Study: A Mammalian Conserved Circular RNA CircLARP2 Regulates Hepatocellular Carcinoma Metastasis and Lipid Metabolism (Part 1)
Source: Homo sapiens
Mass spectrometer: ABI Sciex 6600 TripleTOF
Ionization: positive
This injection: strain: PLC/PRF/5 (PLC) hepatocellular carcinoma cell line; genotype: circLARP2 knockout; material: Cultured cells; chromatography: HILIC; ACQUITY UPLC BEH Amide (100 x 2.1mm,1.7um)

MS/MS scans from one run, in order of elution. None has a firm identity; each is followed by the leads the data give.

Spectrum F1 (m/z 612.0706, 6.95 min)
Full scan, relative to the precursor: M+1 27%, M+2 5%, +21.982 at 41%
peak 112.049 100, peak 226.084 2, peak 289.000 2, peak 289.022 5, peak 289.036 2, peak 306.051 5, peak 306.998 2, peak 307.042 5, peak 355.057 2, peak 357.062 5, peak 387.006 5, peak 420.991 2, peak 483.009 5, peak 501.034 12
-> Tentative composition C18H24N5O15P2+. A better scan would help confirm this.

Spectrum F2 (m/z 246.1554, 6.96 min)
peak 46.066 20 C2H8N+, peak 70.065 100 C4H8N+, peak 80.051 20 C5H6N+, peak 97.076 20 C5H9N2+, peak 98.093 20, peak 98.100 20, peak 112.089 40, peak 112.110 20, peak 124.080 20, peak 140.087 20, peak 170.081 20, peak 175.117 20
-> Ion C9H20N5O3+, likely [M+H]+ of C9H19N5O3; structure open. A better scan would help confirm this. Confidence 0.92.
Candidates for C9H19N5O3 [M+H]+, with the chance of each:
  Arginylalanine, CC(NC(=O)C(N)CCCNC(=N)N)C(=O)O 38%
  alanylarginine, CC(N)C(=O)NC(CCCN=C(N)N)C(=O)O 4%
  other 58%

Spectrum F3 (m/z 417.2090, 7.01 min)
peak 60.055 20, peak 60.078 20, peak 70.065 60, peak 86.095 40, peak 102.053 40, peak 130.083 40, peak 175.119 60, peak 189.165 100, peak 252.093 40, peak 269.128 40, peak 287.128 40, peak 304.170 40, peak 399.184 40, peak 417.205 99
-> Small ions: 86.095 C5H12N+, 70.065 C4H8N+. Often a marker: 86.095 (leucine or isoleucine immonium), 70.065 (proline immonium); isomers are possible. The spectrum may be mixed.

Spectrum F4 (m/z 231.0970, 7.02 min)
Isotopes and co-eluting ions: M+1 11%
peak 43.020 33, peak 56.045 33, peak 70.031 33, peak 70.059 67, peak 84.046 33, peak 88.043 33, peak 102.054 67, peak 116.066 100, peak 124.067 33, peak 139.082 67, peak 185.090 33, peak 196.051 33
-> Tentative composition C9H15N2O5+. A better scan would help confirm this. Much of the strong signal is not assigned to this ion.

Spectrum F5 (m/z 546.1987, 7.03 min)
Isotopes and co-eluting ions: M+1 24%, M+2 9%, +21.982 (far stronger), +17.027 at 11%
peak 138.052 40, peak 138.062 20, peak 144.065 20 C6H10NO3+, peak 168.063 60, peak 168.071 20, peak 186.070 20, peak 204.083 100, peak 215.131 20, peak 222.095 60 C8H16NO6+
-> Composition C20H36NO16+; not identified further. Confidence 1.00.

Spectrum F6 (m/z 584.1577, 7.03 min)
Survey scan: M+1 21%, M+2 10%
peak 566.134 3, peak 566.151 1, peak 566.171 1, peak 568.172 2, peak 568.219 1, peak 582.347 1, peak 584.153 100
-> Composition C20H35KNO16+; not identified further. This ion alone may not settle the call.

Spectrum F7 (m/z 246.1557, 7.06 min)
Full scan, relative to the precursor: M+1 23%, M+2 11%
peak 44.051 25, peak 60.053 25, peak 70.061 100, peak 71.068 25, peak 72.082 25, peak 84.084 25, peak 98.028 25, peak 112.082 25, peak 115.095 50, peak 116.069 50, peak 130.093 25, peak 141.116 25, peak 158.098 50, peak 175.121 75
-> Composition C9H20N5O3+; not identified further. A better scan would help confirm this.

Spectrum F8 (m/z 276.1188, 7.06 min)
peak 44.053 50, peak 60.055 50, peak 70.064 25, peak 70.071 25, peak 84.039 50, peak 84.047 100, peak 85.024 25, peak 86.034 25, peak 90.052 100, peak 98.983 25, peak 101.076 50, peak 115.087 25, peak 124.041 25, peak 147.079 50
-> Composition C10H18N3O6+; not identified further. A better scan would help confirm this. The spectrum may be mixed.

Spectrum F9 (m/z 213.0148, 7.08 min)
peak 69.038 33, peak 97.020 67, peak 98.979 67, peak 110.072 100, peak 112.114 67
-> Composition C5H10O7P+; not identified further. A better scan would help confirm this. Much of the strong signal is not assigned to this ion.

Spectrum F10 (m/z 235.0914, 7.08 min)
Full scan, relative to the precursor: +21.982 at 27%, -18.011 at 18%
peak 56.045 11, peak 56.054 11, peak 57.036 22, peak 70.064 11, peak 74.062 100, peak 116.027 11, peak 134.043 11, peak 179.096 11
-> Composition C8H15N2O6+; not identified further. A better scan would help confirm this. Much of the strong signal is not assigned to this ion.

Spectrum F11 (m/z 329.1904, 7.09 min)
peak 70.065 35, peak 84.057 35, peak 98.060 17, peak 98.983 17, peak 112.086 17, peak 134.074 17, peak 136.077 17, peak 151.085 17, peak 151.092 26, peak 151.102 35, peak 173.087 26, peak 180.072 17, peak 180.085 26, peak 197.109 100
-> Small ions: 70.065 C4H8N+. Often a marker: 70.065 (proline immonium); isomers are possible. The spectrum may be mixed.

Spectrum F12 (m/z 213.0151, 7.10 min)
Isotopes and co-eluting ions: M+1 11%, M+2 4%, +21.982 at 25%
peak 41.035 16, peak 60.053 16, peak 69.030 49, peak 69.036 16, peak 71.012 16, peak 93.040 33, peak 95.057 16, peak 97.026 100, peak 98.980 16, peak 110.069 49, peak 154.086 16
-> Composition C5H10O7P+; not identified further. A better scan would help confirm this. Much of the strong signal is not assigned to this ion.

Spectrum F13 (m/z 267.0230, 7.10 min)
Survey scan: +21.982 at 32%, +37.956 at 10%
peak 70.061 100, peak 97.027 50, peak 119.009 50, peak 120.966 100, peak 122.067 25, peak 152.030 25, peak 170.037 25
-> Tentative composition C6H13NaO8P+. This ion alone may not settle the call.

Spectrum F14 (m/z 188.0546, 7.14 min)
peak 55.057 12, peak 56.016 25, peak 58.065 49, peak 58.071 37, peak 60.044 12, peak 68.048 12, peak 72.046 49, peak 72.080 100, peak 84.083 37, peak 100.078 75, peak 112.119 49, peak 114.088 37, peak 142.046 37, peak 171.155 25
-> Composition C7H10NO5+; not identified further. Much of the strong signal is not assigned to this ion. The spectrum may be mixed.

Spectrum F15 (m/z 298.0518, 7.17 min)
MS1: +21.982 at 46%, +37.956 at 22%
peak 74.007 24, peak 74.022 35, peak 84.042 35, peak 85.037 24, peak 92.020 24, peak 112.038 35 C5H6NO2+, peak 122.027 70 C3H8NO2S+, peak 130.048 47, peak 131.045 59 C4H7N2O3+, peak 136.058 35, peak 177.032 100 C5H9N2O3S+, peak 193.111 63, peak 235.028 35, peak 239.113 35
-> Tentative composition C8H16N3O5S2+. Confidence 0.80.
Candidates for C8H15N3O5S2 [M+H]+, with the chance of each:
  Cystinylglycine, NC(CSSCC(N)C(=O)NCC(=O)O)C(=O)O 30%
  NCC(=O)NC(CSSCC(N)C(=O)O)C(=O)O 23%
  NCC(=O)C(SSCC(N)C(=O)O)C(N)C(=O)O 5%
  CC(=O)NNC(CSSCC(N)C(=O)O)C(=O)O 3%
  other 39%
